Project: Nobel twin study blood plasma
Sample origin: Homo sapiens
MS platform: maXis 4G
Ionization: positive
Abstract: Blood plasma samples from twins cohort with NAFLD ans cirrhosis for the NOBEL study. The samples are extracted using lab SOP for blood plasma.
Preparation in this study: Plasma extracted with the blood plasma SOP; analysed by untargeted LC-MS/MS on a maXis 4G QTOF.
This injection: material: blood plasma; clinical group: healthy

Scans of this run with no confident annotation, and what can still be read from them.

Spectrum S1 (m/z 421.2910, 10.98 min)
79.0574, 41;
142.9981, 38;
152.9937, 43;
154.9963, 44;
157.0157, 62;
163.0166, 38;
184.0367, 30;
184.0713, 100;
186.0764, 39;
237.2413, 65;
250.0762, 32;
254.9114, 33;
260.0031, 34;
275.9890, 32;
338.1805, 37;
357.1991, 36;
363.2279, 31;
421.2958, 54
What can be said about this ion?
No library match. Formula: undetermined.

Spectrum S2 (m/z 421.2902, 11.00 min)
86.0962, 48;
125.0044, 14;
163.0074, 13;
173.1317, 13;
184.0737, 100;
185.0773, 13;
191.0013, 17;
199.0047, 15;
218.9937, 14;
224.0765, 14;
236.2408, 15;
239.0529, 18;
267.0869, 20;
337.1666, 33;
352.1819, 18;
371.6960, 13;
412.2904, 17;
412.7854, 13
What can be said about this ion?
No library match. Formula: undetermined.

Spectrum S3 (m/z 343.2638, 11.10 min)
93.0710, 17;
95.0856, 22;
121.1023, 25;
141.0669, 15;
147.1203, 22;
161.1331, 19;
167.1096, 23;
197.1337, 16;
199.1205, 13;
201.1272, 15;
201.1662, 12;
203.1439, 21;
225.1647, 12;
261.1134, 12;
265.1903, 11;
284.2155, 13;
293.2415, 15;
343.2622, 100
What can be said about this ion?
Ion formula C23H35O2+; adduct and structure open. This scan alone may not settle the call.

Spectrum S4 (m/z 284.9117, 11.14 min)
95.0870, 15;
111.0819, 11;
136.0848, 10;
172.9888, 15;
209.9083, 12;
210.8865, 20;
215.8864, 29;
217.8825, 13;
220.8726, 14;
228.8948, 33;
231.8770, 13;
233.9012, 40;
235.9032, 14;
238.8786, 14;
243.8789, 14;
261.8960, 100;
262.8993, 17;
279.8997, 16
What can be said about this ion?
Likely inorganic or metal-containing ion.

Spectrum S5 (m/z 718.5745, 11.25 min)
86.0971, 10 C5H12N+;
97.0641, 6 C6H9O+;
119.0844, 6;
181.0798, 7;
184.0750, 100 C12H10NO+;
185.0738, 6;
225.0026, 9;
235.8918, 6;
265.2784, 6;
267.0589, 6;
282.2841, 7;
290.9655, 11;
313.2809, 9;
384.1487, 6;
386.2329, 5;
439.1997, 6;
610.5852, 7;
718.5739, 19 C40H81NO7P+ (precursor)
Which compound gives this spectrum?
Likely the lipid PC O-32:1 (C40H80NO7P, [M+H]+).

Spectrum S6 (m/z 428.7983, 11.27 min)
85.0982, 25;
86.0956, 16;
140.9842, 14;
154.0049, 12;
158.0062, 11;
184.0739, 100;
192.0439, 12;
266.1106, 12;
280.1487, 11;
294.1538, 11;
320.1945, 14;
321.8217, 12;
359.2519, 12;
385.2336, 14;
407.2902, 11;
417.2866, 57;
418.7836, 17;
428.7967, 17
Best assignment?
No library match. Formula: undetermined.

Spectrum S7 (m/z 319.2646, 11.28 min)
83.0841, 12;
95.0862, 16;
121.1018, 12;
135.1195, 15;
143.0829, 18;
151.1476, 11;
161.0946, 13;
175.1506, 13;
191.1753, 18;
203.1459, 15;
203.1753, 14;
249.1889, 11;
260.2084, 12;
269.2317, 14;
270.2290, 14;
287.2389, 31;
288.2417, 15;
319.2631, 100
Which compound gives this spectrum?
Ion formula C21H35O2+; adduct and structure open. This scan alone may not settle the call.

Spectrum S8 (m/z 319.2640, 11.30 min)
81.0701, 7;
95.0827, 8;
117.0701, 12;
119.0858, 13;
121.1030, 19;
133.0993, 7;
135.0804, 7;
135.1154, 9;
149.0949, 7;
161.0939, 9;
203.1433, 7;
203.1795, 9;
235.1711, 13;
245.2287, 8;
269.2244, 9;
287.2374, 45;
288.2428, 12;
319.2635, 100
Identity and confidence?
Likely formula C21H34O2 ([M+H]+, ion C21H35O2+).
